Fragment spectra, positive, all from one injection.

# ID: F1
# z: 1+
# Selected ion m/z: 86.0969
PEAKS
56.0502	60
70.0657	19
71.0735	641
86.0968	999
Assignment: Best ion formula, uncertain: C5H12N+. RT = 12.8 min CE 35.
Assigned peaks: m/z 56.0502 C3H6N+; m/z 86.0968 C5H12N+ (precursor)
Chance of each structure: n,n,n-trimethylethenaminium, C=C[N+](C)(C)C as [M]+ 17%; diethyl(methanidylidene)azanium, [CH-]=[N+](CC)CC as [M+H]+ 7%; N-ethenyl-N-methylethanamine, C=CN(C)CC as [M+H]+ 3%; something else 73%

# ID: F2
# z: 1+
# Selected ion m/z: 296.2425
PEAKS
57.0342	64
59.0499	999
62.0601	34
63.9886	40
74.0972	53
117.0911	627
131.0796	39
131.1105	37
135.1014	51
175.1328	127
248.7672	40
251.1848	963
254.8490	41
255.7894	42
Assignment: Best ion formula, uncertain: C14H34NO5+. RT = 12.4 min CE 35.
Assigned peaks: m/z 57.0342 C3H5O+; m/z 59.0499 C3H7O+; m/z 117.0911 C6H13O2+; m/z 135.1014 C6H15O3+; m/z 251.1848 C12H27O5+
Chance of each structure for C14H30O5 [M+NH4]+: CCOCC(C)OCC(C)OCC(C)OCC(C)O 27%; 2-[2-[2-(2-ethoxypropoxy)propoxy]propoxy]propan-1-ol, CCOC(C)COC(C)COC(C)COC(C)CO 8%; CCOCCCOCCCOCCCOCCCO (in silico) 3%; something else 62%

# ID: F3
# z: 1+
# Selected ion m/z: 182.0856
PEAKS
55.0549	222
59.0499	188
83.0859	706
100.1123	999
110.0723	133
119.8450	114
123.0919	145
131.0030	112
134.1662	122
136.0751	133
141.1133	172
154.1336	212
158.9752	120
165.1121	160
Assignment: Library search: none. No formula scored well. Fragments with one fitting formula: 123.0919 C7H11N2+, 100.1123 C6H14N+. The spectrum may be mixed. RT = 5.2 min CE 35.

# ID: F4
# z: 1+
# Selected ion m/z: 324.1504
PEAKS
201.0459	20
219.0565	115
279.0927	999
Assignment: Best ion formula, uncertain: C20H23NOP+. RT = 12.4 min CE 35.

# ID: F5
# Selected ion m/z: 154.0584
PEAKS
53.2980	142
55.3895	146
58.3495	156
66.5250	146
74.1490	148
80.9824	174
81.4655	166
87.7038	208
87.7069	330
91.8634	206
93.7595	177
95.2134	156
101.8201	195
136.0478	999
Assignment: Best ion formula, uncertain: C4H9N3NaO2+. Much of the strong signal is not assigned to this ion. RT = 5.9 min CE 35.

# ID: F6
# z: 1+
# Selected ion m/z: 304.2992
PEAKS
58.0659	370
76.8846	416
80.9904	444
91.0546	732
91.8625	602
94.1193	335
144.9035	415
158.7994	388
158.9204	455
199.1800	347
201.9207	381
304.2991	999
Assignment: Best ion formula, uncertain: C21H38N+. Much of the strong signal is not assigned to this ion. RT = 13.2 min CE 35.

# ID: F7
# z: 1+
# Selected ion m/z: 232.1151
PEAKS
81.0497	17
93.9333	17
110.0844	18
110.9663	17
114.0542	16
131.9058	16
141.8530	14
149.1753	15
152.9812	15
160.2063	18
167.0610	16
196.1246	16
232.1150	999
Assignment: Ion formula C8H19NNaO5+; adduct and structure open. Another ion of the same compound would help confirm this. RT = 6.1 min CE 35.

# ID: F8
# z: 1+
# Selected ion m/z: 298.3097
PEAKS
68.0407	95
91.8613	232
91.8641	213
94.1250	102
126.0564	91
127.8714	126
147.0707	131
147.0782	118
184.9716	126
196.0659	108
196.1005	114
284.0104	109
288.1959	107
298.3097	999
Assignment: Best ion formula, uncertain: C19H40NO+. A better scan would help confirm this. Much of the strong signal is not assigned to this ion. RT = 12.7 min CE 35.

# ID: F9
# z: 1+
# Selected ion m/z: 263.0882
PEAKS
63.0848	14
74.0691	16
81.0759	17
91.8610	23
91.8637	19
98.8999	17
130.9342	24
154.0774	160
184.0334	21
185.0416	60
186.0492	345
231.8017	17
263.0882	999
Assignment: Tentatively triphenylsulfonium, c1ccc([S+](c2ccccc2)c2ccccc2)cc1 or a related isomer (C18H15S, [M]+). RT = 12.6 min CE 35.
Assigned peaks: m/z 154.0774 C12H10+•; m/z 185.0416 C12H9S+; m/z 186.0492 C12H10S+•; m/z 263.0882 C18H15S+ (precursor)
Chance of each structure for C18H15S [M]+: triphenylsulfonium, c1ccc([S+](c2ccccc2)c2ccccc2)cc1 41%; something else 59%

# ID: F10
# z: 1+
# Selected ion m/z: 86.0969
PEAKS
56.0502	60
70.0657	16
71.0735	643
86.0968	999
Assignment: Best ion formula, uncertain: C5H12N+. RT = 13.5 min CE 35.
Assigned peaks: m/z 56.0502 C3H6N+; m/z 86.0968 C5H12N+ (precursor)
Chance of each structure: n,n,n-trimethylethenaminium, C=C[N+](C)(C)C as [M]+ 17%; diethyl(methanidylidene)azanium, [CH-]=[N+](CC)CC as [M+H]+ 7%; N-ethenyl-N-methylethanamine, C=CN(C)CC as [M+H]+ 3%; something else 73%

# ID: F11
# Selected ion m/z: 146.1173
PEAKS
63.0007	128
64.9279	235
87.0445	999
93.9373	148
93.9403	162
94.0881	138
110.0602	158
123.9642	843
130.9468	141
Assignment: Ion formula C7H16NO2+; adduct and structure open. Much of the strong signal is not assigned to this ion. RT = 12.7 min CE 35.

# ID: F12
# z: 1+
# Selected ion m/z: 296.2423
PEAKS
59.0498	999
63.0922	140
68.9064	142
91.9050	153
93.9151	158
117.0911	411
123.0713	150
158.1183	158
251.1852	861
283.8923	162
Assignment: Best ion formula, uncertain: C14H34NO5+. A better scan would help confirm this. RT = 13.3 min CE 35.
Assigned peaks: m/z 59.0498 C3H7O+; m/z 117.0911 C6H13O2+; m/z 158.1183 C8H16NO2+; m/z 251.1852 C12H27O5+
Chance of each structure for C14H30O5 [M+NH4]+: CCOCC(C)OCC(C)OCC(C)OCC(C)O 17%; 2-[2-[2-(2-ethoxypropoxy)propoxy]propoxy]propan-1-ol, CCOC(C)COC(C)COC(C)COC(C)CO 5%; something else 78%

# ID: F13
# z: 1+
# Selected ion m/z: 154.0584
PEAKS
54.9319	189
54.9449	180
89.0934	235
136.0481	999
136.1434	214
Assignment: Best ion formula, uncertain: C4H9N3NaO2+. RT = 6.1 min CE 35.
Assigned peaks: m/z 136.0481 C4H7N3NaO+
Chance of each structure for C4H9N3O2 [M+Na]+: Creatine, CN(CC(=O)O)C(=N)N 34%; something else 66%

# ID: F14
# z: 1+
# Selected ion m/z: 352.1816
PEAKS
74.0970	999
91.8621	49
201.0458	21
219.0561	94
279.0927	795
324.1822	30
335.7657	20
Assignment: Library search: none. Formula candidates: C21H23FN3O+ 0.55. If right, neutral C21H22FN3O, [M+H]+. If C21H23FN3O+: peaks explained: 279.0927 C17H12FN2O+, 74.0970 C4H12N+. RT = 12.8 min CE 35.

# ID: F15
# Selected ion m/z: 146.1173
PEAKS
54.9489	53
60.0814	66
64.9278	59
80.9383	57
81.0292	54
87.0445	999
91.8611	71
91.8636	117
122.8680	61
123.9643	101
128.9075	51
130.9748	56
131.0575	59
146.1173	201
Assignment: [M]+ of C7H16NO2; best candidate, uncertain: Acetylcholine, CC(=O)OCC[N+](C)(C)C. This spectrum alone may not be enough to confirm it. RT = 13.2 min CE 35.
Assigned peaks: m/z 60.0814 C3H10N+; m/z 87.0445 C4H7O2+; m/z 146.1173 C7H16NO2+ (precursor)
Chance of each structure for C7H16NO2 [M]+: Acetylcholine, CC(=O)OCC[N+](C)(C)C 55%; something else 45%

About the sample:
Acquired on: Thermo Q Exactive Orbitrap
Run type: pooled QC
Sample metadata: material: Eye tissue; chromatography: HILIC; Thermo Accucore Amide HILIC (150 x 2.1mm, 2.6um)
Title: Metabolomic analysis of Axon Regeneration in Xenopus laevis Retina
